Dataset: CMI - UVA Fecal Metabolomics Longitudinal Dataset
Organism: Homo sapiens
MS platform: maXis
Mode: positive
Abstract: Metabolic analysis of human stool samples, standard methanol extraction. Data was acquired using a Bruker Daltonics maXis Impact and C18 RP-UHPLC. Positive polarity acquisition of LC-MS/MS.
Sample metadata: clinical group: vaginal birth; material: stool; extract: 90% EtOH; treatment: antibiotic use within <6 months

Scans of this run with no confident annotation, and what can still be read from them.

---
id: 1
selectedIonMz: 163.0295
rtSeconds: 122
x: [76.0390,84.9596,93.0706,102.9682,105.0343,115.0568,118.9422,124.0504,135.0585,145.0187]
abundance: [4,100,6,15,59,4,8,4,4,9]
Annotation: Likely inorganic or metal-containing ion.

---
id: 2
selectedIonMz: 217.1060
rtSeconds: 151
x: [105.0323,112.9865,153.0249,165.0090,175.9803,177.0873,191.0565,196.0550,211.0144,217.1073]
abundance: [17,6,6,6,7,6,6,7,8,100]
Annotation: Unknown.

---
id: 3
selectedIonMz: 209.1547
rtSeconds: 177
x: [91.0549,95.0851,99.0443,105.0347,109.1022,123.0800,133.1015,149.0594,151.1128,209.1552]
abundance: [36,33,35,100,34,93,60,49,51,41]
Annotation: Ion C13H21O2+, likely [M+H]+ of C13H20O2; structure open.
Possible structures for C13H20O2 [M+H]+ (probability): 0.40 CC(=O)C=CC12OC1(C)CCCC2(C)C; 0.60 other
Assigned peaks: 91.0549 C7H7+; 95.0851 C7H11+; 99.0443 C5H7O2+; 105.0347 C7H5O+; 109.1022 C8H13+; 123.0800 C8H11O+ loss of C5H10O; 133.1015 C10H13+ loss of C3H8O2; 151.1128 C10H15O+ loss of C3H6O; 209.1552 precursor

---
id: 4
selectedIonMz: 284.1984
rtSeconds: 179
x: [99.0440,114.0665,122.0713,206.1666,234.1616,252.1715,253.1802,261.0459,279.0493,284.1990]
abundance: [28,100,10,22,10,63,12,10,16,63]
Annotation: Best ion formula, uncertain: C14H26N3O3+. A better scan would help confirm this.
Assigned peaks: 99.0440 C5H7O2+; 114.0665 C4H8N3O+; 122.0713 C6H8N3+; 206.1666 C12H20N3+ loss of C2H6O3; 234.1616 C13H20N3O+ loss of CH6O2; 252.1715 C13H22N3O2+ loss of CH4O; 253.1802 C13H23N3O2+•; 284.1990 precursor

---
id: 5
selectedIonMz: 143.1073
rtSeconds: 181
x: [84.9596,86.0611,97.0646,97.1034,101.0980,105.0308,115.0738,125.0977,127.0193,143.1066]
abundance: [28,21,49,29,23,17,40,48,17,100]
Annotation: Ion C8H15O2+, likely [M+H]+ of C8H14O2; structure open.

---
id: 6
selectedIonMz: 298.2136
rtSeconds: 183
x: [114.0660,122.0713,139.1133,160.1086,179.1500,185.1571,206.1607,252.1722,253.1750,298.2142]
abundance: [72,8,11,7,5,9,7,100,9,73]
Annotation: Precursor loses C2H6O to 252.1722. Small ions: 139.1133 C9H15O+, 122.0713 C6H8N3+, 114.0660 C4H8N3O+. Ranked ion formulas (unconfirmed): C15H28N3O3+ (score 0.27, explains 55%).

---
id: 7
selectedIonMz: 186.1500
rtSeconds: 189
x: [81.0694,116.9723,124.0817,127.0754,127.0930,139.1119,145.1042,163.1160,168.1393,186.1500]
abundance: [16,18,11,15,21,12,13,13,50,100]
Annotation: Precursor loses H2O to 168.1393.

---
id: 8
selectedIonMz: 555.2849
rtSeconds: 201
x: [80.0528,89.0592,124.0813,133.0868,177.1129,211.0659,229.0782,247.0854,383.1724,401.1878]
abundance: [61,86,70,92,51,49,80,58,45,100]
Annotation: Small ions: 133.0868 C6H13O3+, 89.0592 C4H9O2+.
